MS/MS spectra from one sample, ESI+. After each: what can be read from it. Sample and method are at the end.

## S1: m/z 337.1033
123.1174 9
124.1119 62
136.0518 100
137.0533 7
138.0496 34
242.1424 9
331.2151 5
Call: Small ions: 124.1119 C8H14N+, 123.1174 C9H15+. Tentative formulas, best first: C16H21N2O2S2+ (86% of fragment height). Retention time: 5.5 min.

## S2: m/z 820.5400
86.0970 6 C5H12N+
146.9805 17 C3HNO6+•
184.0717 100
185.0756 5
621.4817 5
637.4752 14
638.4795 7
639.4955 11
759.5251 8
761.4639 17
762.4728 8 C40H70NNaO9P+ (C4H10 lost)
763.4832 10
804.5477 9
816.5534 9
817.0492 21
817.5594 16
818.5933 11
820.5358 11
Call: Best ion formula, uncertain: C44H80NNaO9P+. A better scan would help confirm this. Retention time: 9.0 min.

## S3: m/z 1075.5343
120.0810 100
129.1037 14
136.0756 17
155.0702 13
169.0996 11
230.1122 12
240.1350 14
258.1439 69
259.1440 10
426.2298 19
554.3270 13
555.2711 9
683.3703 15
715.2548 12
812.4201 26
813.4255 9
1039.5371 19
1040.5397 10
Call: Small ions: 120.0810 C8H10N+. Possible markers: 120.0810 (phenylalanine immonium). Retention time: 5.0 min.

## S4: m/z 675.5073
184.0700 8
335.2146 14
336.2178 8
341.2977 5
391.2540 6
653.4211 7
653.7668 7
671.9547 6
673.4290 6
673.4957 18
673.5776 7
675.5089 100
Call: Best ion formula, uncertain: C36H72N2O7P+. Retention time: 10.3 min.

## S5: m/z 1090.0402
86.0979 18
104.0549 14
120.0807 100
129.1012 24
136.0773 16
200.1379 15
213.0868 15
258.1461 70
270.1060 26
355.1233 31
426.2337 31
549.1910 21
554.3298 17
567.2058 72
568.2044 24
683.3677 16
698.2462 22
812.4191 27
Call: Small ions: 120.0807 C8H10N+. Possible markers: 120.0807 (phenylalanine immonium). Retention time: 5.1 min.

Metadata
Organism: Mus musculus
Acquired on: impact
Study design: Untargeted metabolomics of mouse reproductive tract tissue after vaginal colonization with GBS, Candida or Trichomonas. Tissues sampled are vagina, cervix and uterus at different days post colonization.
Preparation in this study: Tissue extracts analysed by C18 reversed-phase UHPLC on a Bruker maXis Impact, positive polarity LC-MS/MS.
Sample: treatment: GBS colonization; material: uterus; method: C18 RP-UHPLC positive maXis Impact
